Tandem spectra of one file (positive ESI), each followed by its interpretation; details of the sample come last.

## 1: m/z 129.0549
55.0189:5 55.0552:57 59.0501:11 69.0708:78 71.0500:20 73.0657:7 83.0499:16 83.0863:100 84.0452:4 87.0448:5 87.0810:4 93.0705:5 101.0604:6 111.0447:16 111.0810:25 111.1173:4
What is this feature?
Composition C6H9O3+; not identified further. May be an in-source fragment. Estimated probability 0.99. RT = 691 s.
Annotated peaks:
- 55.0189: C3H3O+ loss of C3H6O2
- 55.0552: C4H7+ loss of C2H2O3
- 59.0501: C3H7O+ loss of C3H2O2
- 71.0500: C4H7O+ loss of C2H2O2
- 73.0657: C4H9O+ loss of C2O2
- 83.0499: C5H7O+ loss of CH2O2
- 87.0448: C4H7O2+ loss of C2H2O
- 101.0604: C5H9O2+ loss of CO
- 111.0447: C6H7O2+ loss of H2O

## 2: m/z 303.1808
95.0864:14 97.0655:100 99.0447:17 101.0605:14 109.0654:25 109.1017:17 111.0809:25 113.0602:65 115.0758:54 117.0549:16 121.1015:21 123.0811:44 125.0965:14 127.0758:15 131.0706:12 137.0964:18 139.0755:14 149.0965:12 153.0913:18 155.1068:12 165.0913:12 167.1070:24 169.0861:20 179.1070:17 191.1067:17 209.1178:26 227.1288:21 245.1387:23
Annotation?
Ion formula probably C15H27O6+. Estimated probability 0.72. RT = 691 s.
Annotated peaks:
- 95.0864: C7H11+
- 97.0655: C6H9O+
- 99.0447: C5H7O2+
- 101.0605: C5H9O2+
- 109.0654: C7H9O+
- 109.1017: C8H13+
- 111.0809: C7H11O+
- 113.0602: C6H9O2+
- 115.0758: C6H11O2+
- 117.0549: C5H9O3+
- 121.1015: C9H13+
- 125.0965: C8H13O+
- 127.0758: C7H11O2+
- 131.0706: C6H11O3+
- 137.0964: C9H13O+
- 139.0755: C8H11O2+
- 149.0965: C10H13O+
- 153.0913: C9H13O2+
- 155.1068: C9H15O2+
- 165.0913: C10H13O2+
- 167.1070: C10H15O2+
- 169.0861: C9H13O3+
- 209.1178: C12H17O3+ loss of C3H10O3
- 227.1288: C12H19O4+ loss of C3H8O2
- 245.1387: C12H21O5+ loss of C3H6O

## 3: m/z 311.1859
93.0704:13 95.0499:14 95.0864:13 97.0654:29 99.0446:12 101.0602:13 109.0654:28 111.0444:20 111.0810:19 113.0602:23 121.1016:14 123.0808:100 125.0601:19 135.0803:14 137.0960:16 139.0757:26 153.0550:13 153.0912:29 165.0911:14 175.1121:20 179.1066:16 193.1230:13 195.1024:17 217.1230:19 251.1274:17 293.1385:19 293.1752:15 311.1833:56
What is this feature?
Neutral losses: H2O to 293.1752. Candidate ion formulas, none certain: C17H27O5+ (78% of fragment height). Under C17H27O5+: fragment formulas: 293.1752 C17H25O4+, 217.1230 C14H17O2+, 195.1024 C11H15O3+, 193.1230 C12H17O2+, 175.1121 C12H15O+, 165.0911 C10H13O2+, 153.0912 C9H13O2+, 153.0550 C8H9O3+, 139.0757 C8H11O2+, 137.0960 C9H13O+, 135.0803 C9H11O+, 125.0601 C7H9O2+, 121.1016 C9H13+, 113.0602 C6H9O2+, 111.0810 C7H11O+, 111.0444 C6H7O2+, 109.0654 C7H9O+, 101.0602 C5H9O2+, 99.0446 C5H7O2+, 97.0654 C6H9O+, 95.0864 C7H11+, 95.0499 C6H7O+, 93.0704 C7H9+. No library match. RT = 691 s

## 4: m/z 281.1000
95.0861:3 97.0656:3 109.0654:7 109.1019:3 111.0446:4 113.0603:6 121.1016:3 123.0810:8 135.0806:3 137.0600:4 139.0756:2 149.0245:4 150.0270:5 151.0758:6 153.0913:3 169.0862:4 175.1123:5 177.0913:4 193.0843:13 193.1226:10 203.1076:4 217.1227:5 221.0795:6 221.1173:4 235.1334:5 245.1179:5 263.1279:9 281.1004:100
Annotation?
Ion C12H18NaO6+, likely [M+Na]+ of C12H18O6; structure open. Estimated probability 0.80. RT = 692 s.
Annotated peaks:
- 95.0861: C7H11+
- 97.0656: C6H9O+
- 109.0654: C7H9O+
- 109.1019: C8H13+
- 111.0446: C6H7O2+
- 113.0603: C6H9O2+
- 121.1016: C9H13+
- 135.0806: C9H11O+
- 137.0600: C8H9O2+
- 139.0756: C8H11O2+
- 149.0245: C8H5O3+
- 151.0758: C9H11O2+
- 153.0913: C9H13O2+
- 169.0862: C9H13O3+
- 177.0913: C11H13O2+
- 193.0843: C9H14NaO3+ loss of C3H4O3
- 221.0795: C10H14NaO4+ loss of C2H4O2
- 281.1004: C12H18NaO6+ precursor

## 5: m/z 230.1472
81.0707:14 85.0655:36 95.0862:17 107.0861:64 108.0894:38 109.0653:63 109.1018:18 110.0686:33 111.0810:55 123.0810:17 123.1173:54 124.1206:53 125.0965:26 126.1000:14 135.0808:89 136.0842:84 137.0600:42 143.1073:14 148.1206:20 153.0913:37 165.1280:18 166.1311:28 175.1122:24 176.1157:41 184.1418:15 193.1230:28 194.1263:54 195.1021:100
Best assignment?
Ion C12H21O4+, likely [M+H]+ of C12H20O4; structure open. The selected precursor is its M+1 isotope peak. Estimated probability 0.90. RT = 692 s

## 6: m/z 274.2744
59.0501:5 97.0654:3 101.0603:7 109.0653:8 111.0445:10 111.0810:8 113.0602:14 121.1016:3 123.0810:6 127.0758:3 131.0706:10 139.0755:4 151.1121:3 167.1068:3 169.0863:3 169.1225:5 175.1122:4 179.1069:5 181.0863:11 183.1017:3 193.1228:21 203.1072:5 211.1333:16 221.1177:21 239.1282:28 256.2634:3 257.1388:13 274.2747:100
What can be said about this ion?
Low-mass fragments fit 59.0501 C3H7O+. No formula scored well. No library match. RT = 693 s

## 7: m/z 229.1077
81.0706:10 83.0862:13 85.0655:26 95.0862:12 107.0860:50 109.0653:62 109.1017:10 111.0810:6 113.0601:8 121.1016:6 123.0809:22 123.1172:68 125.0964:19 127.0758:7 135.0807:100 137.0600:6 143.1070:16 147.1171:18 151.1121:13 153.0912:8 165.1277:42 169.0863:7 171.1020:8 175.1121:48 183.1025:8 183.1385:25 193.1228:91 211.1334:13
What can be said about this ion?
Ion C11H17O5+, likely [M+H]+ of C11H16O5; structure open. Estimated probability 0.87. RT = 694 s.
Annotated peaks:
- 81.0706: C6H9+
- 83.0862: C6H11+
- 85.0655: C5H9O+
- 95.0862: C7H11+
- 107.0860: C8H11+
- 109.0653: C7H9O+
- 109.1017: C8H13+
- 111.0810: C7H11O+
- 113.0601: C6H9O2+
- 121.1016: C9H13+
- 123.1172: C9H15+
- 125.0964: C8H13O+
- 127.0758: C7H11O2+
- 135.0807: C9H11O+ loss of C2H6O4
- 137.0600: C8H9O2+ loss of C3H8O3
- 143.1070: C8H15O2+ loss of C3H2O3
- 151.1121: C10H15O+ loss of CH2O4
- 153.0912: C9H13O2+ loss of C2H4O3
- 169.0863: C9H13O3+ loss of C2H4O2
- 171.1020: C9H15O3+ loss of C2H2O2
- 183.1025: C10H15O3+ loss of CH2O2

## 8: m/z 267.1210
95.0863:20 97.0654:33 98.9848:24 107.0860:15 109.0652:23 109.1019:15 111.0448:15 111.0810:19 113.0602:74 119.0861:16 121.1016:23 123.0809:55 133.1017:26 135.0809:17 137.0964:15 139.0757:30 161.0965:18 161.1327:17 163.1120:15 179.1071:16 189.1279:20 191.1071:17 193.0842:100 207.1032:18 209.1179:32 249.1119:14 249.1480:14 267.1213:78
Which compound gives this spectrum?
Ion formula probably C12H20NaO5+. Estimated probability 0.65. RT = 695 s.
Annotated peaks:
- 95.0863: C7H11+
- 97.0654: C6H9O+
- 107.0860: C8H11+
- 109.0652: C7H9O+
- 109.1019: C8H13+
- 111.0448: C6H7O2+
- 111.0810: C7H11O+
- 113.0602: C6H9O2+
- 119.0861: C9H11+
- 121.1016: C9H13+
- 133.1017: C10H13+
- 135.0809: C9H11O+
- 137.0964: C9H13O+
- 139.0757: C8H11O2+
- 161.0965: C11H13O+
- 163.1120: C11H15O+
- 179.1071: C11H15O2+ loss of CH5NaO3
- 191.1071: C12H15O2+ loss of H5NaO3
- 193.0842: C9H14NaO3+ loss of C3H6O2
- 207.1032: C12H15O3+ loss of H5NaO2
- 209.1179: C12H17O3+ loss of H3NaO2
- 249.1119: C12H18NaO4+ loss of H2O
- 267.1213: C12H20NaO5+ precursor

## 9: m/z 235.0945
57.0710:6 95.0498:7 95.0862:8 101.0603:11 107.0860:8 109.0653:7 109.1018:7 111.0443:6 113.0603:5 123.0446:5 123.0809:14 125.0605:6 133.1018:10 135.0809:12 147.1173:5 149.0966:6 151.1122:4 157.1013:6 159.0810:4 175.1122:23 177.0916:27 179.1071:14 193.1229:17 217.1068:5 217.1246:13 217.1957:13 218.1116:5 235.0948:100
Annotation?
Ion C11H16NaO4+, likely [M+Na]+ of C11H16O4; structure open. Another ion of the same compound would help confirm this. Estimated probability 0.78. RT = 696 s.
Annotated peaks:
- 57.0710: C4H9+
- 95.0498: C6H7O+
- 95.0862: C7H11+
- 101.0603: C5H9O2+
- 107.0860: C8H11+
- 109.0653: C7H9O+
- 109.1018: C8H13+
- 111.0443: C6H7O2+
- 113.0603: C6H9O2+
- 123.0446: C7H7O2+
- 125.0605: C7H9O2+
- 133.1018: C10H13+
- 135.0809: C9H11O+
- 149.0966: C10H13O+ loss of CH3NaO3
- 151.1122: C10H15O+ loss of CHNaO3
- 159.0810: C11H11O+ loss of H5NaO3
- 177.0916: C11H13O2+ loss of H3NaO2
- 235.0948: C11H16NaO4+ precursor

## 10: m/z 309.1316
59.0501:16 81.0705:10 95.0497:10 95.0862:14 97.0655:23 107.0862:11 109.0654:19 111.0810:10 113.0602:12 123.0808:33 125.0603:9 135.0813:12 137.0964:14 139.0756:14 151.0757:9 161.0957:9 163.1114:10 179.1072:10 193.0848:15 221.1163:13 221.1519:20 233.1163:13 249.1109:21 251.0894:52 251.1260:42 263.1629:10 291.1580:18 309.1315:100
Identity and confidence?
Ion formula probably C14H22NaO6+. Estimated probability 0.74. RT = 696 s.
Annotated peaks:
- 59.0501: C3H7O+
- 81.0705: C6H9+
- 95.0497: C6H7O+
- 95.0862: C7H11+
- 97.0655: C6H9O+
- 107.0862: C8H11+
- 109.0654: C7H9O+
- 111.0810: C7H11O+
- 113.0602: C6H9O2+
- 125.0603: C7H9O2+
- 135.0813: C9H11O+
- 137.0964: C9H13O+
- 139.0756: C8H11O2+
- 151.0757: C9H11O2+
- 161.0957: C9H14NaO+
- 179.1072: C11H15O2+
- 193.0848: C9H14NaO3+
- 221.1163: C11H18NaO3+ loss of C3H4O3
- 221.1519: C12H22NaO2+ loss of C2O4
- 233.1163: C12H18NaO3+ loss of C2H4O3
- 249.1109: C12H18NaO4+ loss of C2H4O2
- 251.0894: C11H16NaO5+ loss of C3H6O
- 251.1260: C12H20NaO4+ loss of C2H2O2
- 309.1315: C14H22NaO6+ precursor

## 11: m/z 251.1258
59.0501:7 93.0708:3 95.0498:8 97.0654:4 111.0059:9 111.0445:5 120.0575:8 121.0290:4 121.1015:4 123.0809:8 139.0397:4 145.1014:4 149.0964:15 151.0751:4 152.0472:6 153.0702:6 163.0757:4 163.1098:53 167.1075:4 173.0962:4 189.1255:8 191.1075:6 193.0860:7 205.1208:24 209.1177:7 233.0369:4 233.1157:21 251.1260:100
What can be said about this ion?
Ion C12H20NaO4+, likely [M+Na]+ of C12H20O4; structure open. Estimated probability 0.76. RT = 696 s.
Annotated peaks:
- 59.0501: C3H7O+
- 93.0708: C7H9+
- 95.0498: C6H7O+
- 97.0654: C6H9O+
- 111.0059: C3H4NaO3+
- 111.0445: C6H7O2+
- 120.0575: C8H8O+•
- 121.0290: C7H5O2+
- 121.1015: C9H13+
- 139.0397: C7H7O3+
- 145.1014: C11H13+
- 149.0964: C10H13O+
- 163.0757: C10H11O2+ loss of C2H9NaO2
- 163.1098: C9H16NaO+ loss of C3H4O3
- 167.1075: C10H15O2+ loss of C2H5NaO2
- 173.0962: C12H13O+ loss of H7NaO3
- 189.1255: C11H18NaO+ loss of CH2O3
- 191.1075: C12H15O2+ loss of H5NaO2
- 205.1208: C11H18NaO2+ loss of CH2O2
- 209.1177: C12H17O3+ loss of H3NaO
- 233.1157: C12H18NaO3+ loss of H2O
- 251.1260: C12H20NaO4+ precursor

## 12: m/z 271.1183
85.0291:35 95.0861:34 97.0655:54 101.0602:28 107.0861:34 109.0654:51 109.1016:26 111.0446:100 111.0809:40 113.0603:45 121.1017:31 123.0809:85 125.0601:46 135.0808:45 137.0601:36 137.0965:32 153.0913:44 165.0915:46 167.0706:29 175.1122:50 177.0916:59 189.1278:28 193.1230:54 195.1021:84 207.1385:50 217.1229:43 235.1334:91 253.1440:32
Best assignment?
Ion formula probably C13H19O6+. Estimated probability 0.81. RT = 698 s.
Annotated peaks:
- 85.0291: C4H5O2+
- 95.0861: C7H11+
- 97.0655: C6H9O+
- 101.0602: C5H9O2+
- 107.0861: C8H11+
- 109.0654: C7H9O+
- 109.1016: C8H13+
- 111.0446: C6H7O2+
- 111.0809: C7H11O+
- 113.0603: C6H9O2+
- 121.1017: C9H13+
- 125.0601: C7H9O2+
- 135.0808: C9H11O+
- 137.0601: C8H9O2+
- 137.0965: C9H13O+
- 153.0913: C9H13O2+
- 165.0915: C10H13O2+
- 167.0706: C9H11O3+
- 175.1122: C12H15O+ loss of CH4O5
- 177.0916: C11H13O2+ loss of C2H6O4
- 193.1230: C12H17O2+ loss of CH2O4
- 195.1021: C11H15O3+ loss of C2H4O3

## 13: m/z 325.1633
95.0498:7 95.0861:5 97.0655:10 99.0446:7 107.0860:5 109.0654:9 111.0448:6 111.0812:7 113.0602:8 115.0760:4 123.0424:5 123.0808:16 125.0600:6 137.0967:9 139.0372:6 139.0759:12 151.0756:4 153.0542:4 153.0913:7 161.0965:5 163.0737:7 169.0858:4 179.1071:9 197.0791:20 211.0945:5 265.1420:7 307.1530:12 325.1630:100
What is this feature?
Ion formula probably C15H26NaO6+. Another ion of the same compound would help confirm this. Estimated probability 0.83. RT = 699 s.
Annotated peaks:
- 95.0498: C6H7O+
- 95.0861: C7H11+
- 97.0655: C6H9O+
- 99.0446: C5H7O2+
- 107.0860: C8H11+
- 109.0654: C7H9O+
- 111.0448: C6H7O2+
- 111.0812: C7H11O+
- 113.0602: C6H9O2+
- 115.0760: C6H11O2+
- 123.0424: C5H8NaO2+
- 125.0600: C7H9O2+
- 137.0967: C9H13O+
- 139.0372: C5H8NaO3+
- 139.0759: C8H11O2+
- 151.0756: C9H11O2+
- 153.0913: C9H13O2+
- 161.0965: C11H13O+
- 163.0737: C8H12NaO2+
- 179.1071: C11H15O2+
- 197.0791: C8H14NaO4+
- 211.0945: C9H16NaO4+
- 265.1420: C13H22NaO4+ loss of C2H4O2
- 307.1530: C15H24NaO5+ loss of H2O
- 325.1630: C15H26NaO6+ precursor

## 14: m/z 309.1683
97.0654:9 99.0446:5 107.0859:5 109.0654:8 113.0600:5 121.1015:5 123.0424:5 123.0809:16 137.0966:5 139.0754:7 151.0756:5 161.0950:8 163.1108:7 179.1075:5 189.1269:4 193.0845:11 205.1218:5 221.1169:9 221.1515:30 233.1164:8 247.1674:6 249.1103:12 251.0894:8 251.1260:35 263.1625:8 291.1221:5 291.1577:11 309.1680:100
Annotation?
Ion formula probably C15H26NaO5+. Estimated probability 0.84. RT = 699 s.
Annotated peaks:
- 97.0654: C6H9O+
- 99.0446: C5H7O2+
- 107.0859: C8H11+
- 109.0654: C7H9O+
- 113.0600: C6H9O2+
- 121.1015: C9H13+
- 123.0424: C5H8NaO2+
- 137.0966: C9H13O+
- 139.0754: C8H11O2+
- 151.0756: C9H11O2+
- 161.0950: C9H14NaO+
- 163.1108: C9H16NaO+
- 179.1075: C11H15O2+
- 189.1269: C11H18NaO+
- 193.0845: C9H14NaO3+
- 205.1218: C11H18NaO2+
- 221.1169: C11H18NaO3+ loss of C4H8O2
- 221.1515: C12H22NaO2+ loss of C3H4O3
- 233.1164: C12H18NaO3+ loss of C3H8O2
- 247.1674: C14H24NaO2+ loss of CH2O3
- 249.1103: C12H18NaO4+ loss of C3H8O
- 251.0894: C11H16NaO5+ loss of C4H10
- 251.1260: C12H20NaO4+ loss of C3H6O
- 263.1625: C14H24NaO3+ loss of CH2O2
- 291.1577: C15H24NaO4+ loss of H2O
- 309.1680: C15H26NaO5+ precursor

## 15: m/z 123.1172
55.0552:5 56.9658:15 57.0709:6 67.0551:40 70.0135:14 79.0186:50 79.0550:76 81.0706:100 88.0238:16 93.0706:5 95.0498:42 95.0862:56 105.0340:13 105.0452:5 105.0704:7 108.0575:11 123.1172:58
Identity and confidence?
Composition C9H15+; not identified further. This scan alone may not settle the call. Estimated probability 0.98. RT = 700 s.
Annotated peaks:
- 55.0552: C4H7+ loss of C5H8
- 57.0709: C4H9+ loss of C5H6
- 67.0551: C5H7+ loss of C4H8
- 79.0550: C6H7+ loss of C3H8
- 81.0706: C6H9+ loss of C3H6
- 93.0706: C7H9+ loss of C2H6
- 95.0862: C7H11+ loss of C2H4
- 123.1172: C9H15+ precursor

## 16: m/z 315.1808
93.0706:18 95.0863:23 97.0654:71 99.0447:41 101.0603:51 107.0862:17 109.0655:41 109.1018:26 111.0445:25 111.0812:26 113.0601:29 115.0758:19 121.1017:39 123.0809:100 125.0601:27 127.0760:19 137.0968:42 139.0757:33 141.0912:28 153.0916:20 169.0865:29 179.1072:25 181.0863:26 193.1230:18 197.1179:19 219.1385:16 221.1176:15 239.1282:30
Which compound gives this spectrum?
Ion formula probably C16H27O6+. Estimated probability 0.65. RT = 700 s.
Annotated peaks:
- 93.0706: C7H9+
- 95.0863: C7H11+
- 97.0654: C6H9O+
- 99.0447: C5H7O2+
- 101.0603: C5H9O2+
- 107.0862: C8H11+
- 109.0655: C7H9O+
- 109.1018: C8H13+
- 111.0445: C6H7O2+
- 111.0812: C7H11O+
- 113.0601: C6H9O2+
- 115.0758: C6H11O2+
- 121.1017: C9H13+
- 125.0601: C7H9O2+
- 127.0760: C7H11O2+
- 137.0968: C9H13O+
- 139.0757: C8H11O2+
- 141.0912: C8H13O2+
- 153.0916: C9H13O2+
- 169.0865: C9H13O3+
- 179.1072: C11H15O2+
- 181.0863: C10H13O3+
- 193.1230: C12H17O2+
- 197.1179: C11H17O3+
- 219.1385: C14H19O2+ loss of C2H8O4
- 221.1176: C13H17O3+ loss of C3H10O3
- 239.1282: C13H19O4+ loss of C3H8O2

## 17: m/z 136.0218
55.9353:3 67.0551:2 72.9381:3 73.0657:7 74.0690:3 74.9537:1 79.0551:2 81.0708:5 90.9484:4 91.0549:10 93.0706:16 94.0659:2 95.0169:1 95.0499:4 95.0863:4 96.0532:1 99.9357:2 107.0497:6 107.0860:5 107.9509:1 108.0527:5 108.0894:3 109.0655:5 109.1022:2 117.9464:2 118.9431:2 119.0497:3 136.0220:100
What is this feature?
Ion formula probably C7H6NS+. The call may need more than this one scan. RT = 701 s

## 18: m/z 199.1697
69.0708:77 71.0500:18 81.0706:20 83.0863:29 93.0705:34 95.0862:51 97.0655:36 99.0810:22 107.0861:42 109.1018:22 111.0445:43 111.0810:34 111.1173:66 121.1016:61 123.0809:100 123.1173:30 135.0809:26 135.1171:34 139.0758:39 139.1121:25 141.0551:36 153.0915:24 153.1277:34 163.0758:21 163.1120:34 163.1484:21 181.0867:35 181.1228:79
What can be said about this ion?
Ion C12H23O2+, likely [M+H]+ of C12H22O2; structure open. Estimated probability 1.00. RT = 701 s.
Annotated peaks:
- 69.0708: C5H9+
- 71.0500: C4H7O+
- 81.0706: C6H9+
- 83.0863: C6H11+
- 93.0705: C7H9+
- 95.0862: C7H11+
- 97.0655: C6H9O+
- 99.0810: C6H11O+
- 107.0861: C8H11+ loss of C4H12O2
- 109.1018: C8H13+ loss of C4H10O2
- 111.0810: C7H11O+ loss of C5H12O
- 111.1173: C8H15+ loss of C4H8O2
- 121.1016: C9H13+ loss of C3H10O2
- 123.1173: C9H15+ loss of C3H8O2
- 135.1171: C10H15+ loss of C2H8O2
- 139.1121: C9H15O+ loss of C3H8O
- 153.1277: C10H17O+ loss of C2H6O
- 163.1484: C12H19+ loss of 2 H2O

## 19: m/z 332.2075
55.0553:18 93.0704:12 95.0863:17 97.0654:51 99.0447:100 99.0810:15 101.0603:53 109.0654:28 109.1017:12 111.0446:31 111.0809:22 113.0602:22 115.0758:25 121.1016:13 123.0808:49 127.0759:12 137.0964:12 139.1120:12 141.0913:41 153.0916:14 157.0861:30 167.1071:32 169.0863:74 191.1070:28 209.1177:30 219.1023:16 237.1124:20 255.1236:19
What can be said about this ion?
Ion C16H30NO6+, likely [M+NH4]+ of C16H26O6; structure open. This scan alone may not settle the call. Estimated probability 0.72. RT = 702 s.
Annotated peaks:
- 55.0553: C4H7+
- 93.0704: C7H9+
- 95.0863: C7H11+
- 97.0654: C6H9O+
- 99.0447: C5H7O2+
- 99.0810: C6H11O+
- 101.0603: C5H9O2+
- 109.0654: C7H9O+
- 109.1017: C8H13+
- 111.0446: C6H7O2+
- 111.0809: C7H11O+
- 113.0602: C6H9O2+
- 115.0758: C6H11O2+
- 121.1016: C9H13+
- 127.0759: C7H11O2+
- 137.0964: C9H13O+
- 139.1120: C9H15O+
- 141.0913: C8H13O2+
- 153.0916: C9H13O2+
- 157.0861: C8H13O3+
- 167.1071: C10H15O2+
- 169.0863: C9H13O3+
- 219.1023: C13H15O3+
- 237.1124: C13H17O4+ loss of C3H13NO2
- 255.1236: C13H19O5+ loss of C3H11NO

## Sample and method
Source given for the study: C57BL/6
Acquired on: Q-Exactive
Study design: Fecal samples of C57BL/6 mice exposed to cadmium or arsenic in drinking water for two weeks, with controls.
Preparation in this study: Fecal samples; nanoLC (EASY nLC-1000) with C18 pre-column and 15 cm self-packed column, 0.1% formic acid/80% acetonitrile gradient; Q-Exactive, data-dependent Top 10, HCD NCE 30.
Method: nanoLC Q-Exactive positive DDA
Title: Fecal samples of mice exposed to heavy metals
